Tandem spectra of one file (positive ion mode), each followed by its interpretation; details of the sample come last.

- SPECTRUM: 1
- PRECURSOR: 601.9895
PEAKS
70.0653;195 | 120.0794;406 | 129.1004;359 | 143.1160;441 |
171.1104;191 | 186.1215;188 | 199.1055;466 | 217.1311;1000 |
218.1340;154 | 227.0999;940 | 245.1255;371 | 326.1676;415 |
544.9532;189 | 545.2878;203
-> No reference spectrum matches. No formula scored well. Low-mass fragments fit 70.0653 C4H8N+. Commonly read as 70.0653 (proline immonium), though other structures fit. tR 3.7 min.

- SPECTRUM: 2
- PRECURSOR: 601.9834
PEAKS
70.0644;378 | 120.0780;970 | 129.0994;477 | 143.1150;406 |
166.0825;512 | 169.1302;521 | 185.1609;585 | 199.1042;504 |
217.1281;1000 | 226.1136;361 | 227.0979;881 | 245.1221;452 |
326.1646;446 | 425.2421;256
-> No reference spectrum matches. No formula scored well. Low-mass fragments fit 70.0644 C4H8N+. Commonly read as 70.0644 (proline immonium), though other structures fit. tR 3.7 min.

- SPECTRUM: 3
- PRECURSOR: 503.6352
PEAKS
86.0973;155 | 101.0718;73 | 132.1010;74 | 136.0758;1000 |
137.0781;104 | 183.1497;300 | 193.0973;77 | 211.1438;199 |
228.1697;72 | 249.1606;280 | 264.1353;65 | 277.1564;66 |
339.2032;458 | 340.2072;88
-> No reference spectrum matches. No formula scored well. Low-mass fragments fit 101.0718 C4H9N2O+, 86.0973 C5H12N+. Commonly read as 86.0973 (leucine or isoleucine immonium), though other structures fit. tR 4.2 min.

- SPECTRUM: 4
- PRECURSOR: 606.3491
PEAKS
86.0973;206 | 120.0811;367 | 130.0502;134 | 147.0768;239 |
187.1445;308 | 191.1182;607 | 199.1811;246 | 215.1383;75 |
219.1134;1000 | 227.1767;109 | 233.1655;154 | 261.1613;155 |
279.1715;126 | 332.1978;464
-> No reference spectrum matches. No formula scored well. Low-mass fragments fit 130.0502 C5H8NO3+, 86.0973 C5H12N+. Commonly read as 86.0973 (leucine or isoleucine immonium), though other structures fit. tR 4.5 min.

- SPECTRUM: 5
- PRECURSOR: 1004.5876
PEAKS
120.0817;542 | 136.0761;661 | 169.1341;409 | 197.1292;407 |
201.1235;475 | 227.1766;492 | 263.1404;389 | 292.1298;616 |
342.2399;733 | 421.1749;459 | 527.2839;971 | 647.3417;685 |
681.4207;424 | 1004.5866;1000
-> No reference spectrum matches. No formula scored well. Low-mass fragments fit 169.1341 C9H17N2O+, 136.0761 C8H10NO+. Commonly read as 136.0761 (tyrosine immonium), though other structures fit. tR 4.5 min.

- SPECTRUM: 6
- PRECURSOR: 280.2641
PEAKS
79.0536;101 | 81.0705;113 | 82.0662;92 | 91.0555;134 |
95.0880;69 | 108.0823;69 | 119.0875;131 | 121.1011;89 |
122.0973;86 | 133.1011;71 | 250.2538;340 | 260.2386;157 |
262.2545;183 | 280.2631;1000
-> A weak lead: SPB 18:2;O2, C18H35NO2, [M+H-H2O]+. Estimated probability 0.61. tR 5.9 min.
Fragment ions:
- 280.2631 C18H34NO+ (precursor)
- 262.2545 C18H32N+ loss of H2O
- 250.2538 C17H32N+ loss of CH2O
- 133.1011 C10H13+ loss of C8H21NO
- 122.0973 C8H12N+ loss of C10H22O
- 121.1011 C9H13+ loss of C9H21NO
- 81.0705 C6H9+ loss of C12H25NO
- 79.0536 C6H7+

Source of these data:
Source: Mus musculus
Instrument: impact
This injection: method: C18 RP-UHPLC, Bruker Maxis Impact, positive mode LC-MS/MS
Keywords: GNPS, Metabolomics, mus musculus
